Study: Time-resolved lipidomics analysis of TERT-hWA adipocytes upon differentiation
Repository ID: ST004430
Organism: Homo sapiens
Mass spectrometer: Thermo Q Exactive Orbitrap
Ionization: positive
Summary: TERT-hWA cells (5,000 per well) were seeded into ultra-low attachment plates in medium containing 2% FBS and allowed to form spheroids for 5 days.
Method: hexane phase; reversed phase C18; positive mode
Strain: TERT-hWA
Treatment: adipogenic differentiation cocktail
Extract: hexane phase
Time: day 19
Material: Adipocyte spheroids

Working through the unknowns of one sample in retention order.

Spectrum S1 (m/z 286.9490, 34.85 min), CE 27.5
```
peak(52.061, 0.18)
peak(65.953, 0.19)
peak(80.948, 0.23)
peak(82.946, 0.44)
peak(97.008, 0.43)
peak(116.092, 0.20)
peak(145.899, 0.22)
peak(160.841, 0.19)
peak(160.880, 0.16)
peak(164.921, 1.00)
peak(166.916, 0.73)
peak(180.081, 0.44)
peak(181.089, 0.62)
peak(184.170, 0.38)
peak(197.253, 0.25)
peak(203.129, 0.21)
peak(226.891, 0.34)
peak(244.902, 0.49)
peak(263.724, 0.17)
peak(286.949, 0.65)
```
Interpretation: Likely inorganic or metal-containing ion. This scan alone may not settle the call. (p = 0.78) The spectrum may be mixed.

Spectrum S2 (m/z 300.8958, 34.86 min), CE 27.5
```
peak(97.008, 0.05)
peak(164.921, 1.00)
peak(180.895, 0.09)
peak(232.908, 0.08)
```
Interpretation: Likely inorganic or metal-containing ion. (p = 0.80) The spectrum may be mixed.

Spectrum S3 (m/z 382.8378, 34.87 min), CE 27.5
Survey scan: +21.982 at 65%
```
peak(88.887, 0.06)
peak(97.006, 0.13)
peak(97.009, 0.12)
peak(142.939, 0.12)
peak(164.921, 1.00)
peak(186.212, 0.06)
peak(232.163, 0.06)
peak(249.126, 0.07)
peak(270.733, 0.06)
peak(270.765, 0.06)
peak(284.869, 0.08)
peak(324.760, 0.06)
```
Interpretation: Likely inorganic or metal-containing ion. (p = 0.80)

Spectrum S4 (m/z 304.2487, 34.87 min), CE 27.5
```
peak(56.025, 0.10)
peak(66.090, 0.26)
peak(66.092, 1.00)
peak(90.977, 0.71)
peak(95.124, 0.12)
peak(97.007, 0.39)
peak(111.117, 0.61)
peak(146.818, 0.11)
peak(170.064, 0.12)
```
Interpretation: Ion formula C16H34NO4+; adduct and structure open. This scan alone may not settle the call. Some main peaks are unassigned, so the spectrum may be mixed. The spectrum may be mixed.

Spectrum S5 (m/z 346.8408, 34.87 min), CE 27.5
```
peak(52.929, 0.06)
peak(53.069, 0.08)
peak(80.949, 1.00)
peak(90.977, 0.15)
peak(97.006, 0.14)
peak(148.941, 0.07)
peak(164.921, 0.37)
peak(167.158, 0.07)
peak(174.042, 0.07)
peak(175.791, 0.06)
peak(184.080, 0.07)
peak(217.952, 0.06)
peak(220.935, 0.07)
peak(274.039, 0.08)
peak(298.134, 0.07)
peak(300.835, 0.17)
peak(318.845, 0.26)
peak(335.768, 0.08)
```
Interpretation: Likely inorganic or metal-containing ion. (p = 0.80) The spectrum may be mixed.

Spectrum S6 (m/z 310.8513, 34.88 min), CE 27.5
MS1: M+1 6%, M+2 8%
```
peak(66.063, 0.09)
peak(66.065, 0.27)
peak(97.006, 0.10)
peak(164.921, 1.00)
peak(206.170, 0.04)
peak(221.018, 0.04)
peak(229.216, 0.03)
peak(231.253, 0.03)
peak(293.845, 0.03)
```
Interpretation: Likely inorganic or metal-containing ion. This scan alone may not settle the call. (p = 0.78)

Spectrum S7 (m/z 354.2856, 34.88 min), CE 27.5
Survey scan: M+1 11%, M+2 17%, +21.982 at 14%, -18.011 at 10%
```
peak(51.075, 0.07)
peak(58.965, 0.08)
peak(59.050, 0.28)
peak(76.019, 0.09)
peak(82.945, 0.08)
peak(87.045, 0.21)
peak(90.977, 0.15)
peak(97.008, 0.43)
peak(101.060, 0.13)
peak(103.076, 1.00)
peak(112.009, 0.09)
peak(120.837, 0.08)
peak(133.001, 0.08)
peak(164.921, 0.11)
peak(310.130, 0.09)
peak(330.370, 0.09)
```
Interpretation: Tentatively CCCCOCCOCCOCOCCOCCOCCCC (C17H36O6, [M+NH4]+). This scan alone may not settle the call. (p = 0.56).
Fragment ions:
- m/z 59.050 C3H7O+
- m/z 87.045 C4H7O2+
- m/z 101.060 C5H9O2+
- m/z 103.076 C5H11O2+
Possible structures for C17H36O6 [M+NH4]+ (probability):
- CCCCOCCOCCOCOCCOCCOCCCC 0.56
- not listed 0.44

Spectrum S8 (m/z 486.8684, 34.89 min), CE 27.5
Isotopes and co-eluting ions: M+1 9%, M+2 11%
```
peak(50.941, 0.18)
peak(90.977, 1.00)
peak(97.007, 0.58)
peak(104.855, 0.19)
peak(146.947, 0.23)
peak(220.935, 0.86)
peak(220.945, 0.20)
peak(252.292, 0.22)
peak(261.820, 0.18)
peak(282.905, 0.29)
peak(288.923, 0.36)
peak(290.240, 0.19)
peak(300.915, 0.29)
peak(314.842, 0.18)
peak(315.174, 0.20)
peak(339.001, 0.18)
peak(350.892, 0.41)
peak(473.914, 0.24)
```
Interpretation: Likely inorganic or metal-containing ion. (p = 0.80)

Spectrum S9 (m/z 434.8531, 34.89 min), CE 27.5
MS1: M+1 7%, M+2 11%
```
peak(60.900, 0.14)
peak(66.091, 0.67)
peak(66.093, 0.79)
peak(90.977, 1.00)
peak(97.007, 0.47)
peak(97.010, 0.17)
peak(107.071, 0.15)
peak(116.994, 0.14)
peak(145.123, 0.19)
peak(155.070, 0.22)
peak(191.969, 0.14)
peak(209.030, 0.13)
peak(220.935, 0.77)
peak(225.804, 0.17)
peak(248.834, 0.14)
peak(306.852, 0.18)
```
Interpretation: Likely inorganic or metal-containing ion. This scan alone may not settle the call. (p = 0.78)

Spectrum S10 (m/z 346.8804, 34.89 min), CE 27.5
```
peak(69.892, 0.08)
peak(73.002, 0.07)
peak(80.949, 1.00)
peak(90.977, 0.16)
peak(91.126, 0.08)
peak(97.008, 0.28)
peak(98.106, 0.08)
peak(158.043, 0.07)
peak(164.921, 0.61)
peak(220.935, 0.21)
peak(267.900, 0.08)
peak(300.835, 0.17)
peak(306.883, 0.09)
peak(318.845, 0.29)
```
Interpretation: Likely inorganic or metal-containing ion. (p = 0.80) The spectrum may be mixed.

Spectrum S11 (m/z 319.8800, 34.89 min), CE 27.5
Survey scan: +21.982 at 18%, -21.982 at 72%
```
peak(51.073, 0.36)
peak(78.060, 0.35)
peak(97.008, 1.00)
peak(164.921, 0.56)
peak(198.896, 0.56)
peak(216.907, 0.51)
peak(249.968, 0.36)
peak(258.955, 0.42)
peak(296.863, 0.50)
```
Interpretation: Likely inorganic or metal-containing ion. (p = 0.80)

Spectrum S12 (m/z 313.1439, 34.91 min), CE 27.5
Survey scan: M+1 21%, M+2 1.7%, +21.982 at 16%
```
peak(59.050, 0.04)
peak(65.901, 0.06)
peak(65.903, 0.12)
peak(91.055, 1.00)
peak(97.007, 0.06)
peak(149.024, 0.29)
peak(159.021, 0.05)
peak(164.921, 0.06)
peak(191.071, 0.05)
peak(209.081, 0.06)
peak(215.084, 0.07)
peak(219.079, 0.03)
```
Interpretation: Likely Benzyl butyl phthalate, CCCCOC(=O)c1ccccc1C(=O)OCc1ccccc1 or a close isomer (C19H20O4, [M+H]+). (p = 0.82).
Fragment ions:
- m/z 91.055 C7H7+
- m/z 149.024 C8H5O3+
- m/z 191.071 C11H11O3+
- m/z 209.081 C11H13O4+
Possible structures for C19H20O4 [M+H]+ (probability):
- Benzyl butyl phthalate, CCCCOC(=O)c1ccccc1C(=O)OCc1ccccc1 0.82
- not listed 0.18

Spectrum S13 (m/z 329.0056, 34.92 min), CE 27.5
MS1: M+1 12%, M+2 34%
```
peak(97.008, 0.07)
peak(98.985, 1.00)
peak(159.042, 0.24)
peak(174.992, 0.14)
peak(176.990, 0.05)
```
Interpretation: Best ion formula, uncertain: C9H19Cl3O4P+. What was isolated is the M+2 isotope of that ion.

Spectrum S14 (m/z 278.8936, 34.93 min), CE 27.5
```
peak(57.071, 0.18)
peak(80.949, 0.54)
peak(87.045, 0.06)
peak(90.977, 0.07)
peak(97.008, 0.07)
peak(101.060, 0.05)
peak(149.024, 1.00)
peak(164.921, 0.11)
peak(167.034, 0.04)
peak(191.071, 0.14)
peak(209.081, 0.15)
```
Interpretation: Fragments with one fitting formula: 57.071 C4H9+. No formula scored well. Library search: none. The spectrum may be mixed.

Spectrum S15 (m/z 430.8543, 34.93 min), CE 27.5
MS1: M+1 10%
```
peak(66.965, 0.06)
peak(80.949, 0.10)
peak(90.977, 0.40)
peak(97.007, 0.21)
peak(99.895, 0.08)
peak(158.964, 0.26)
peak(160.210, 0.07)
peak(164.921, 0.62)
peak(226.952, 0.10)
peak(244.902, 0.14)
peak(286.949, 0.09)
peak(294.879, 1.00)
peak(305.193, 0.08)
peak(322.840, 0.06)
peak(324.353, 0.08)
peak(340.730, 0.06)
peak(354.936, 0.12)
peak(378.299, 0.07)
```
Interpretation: Likely inorganic or metal-containing ion. (p = 0.80)
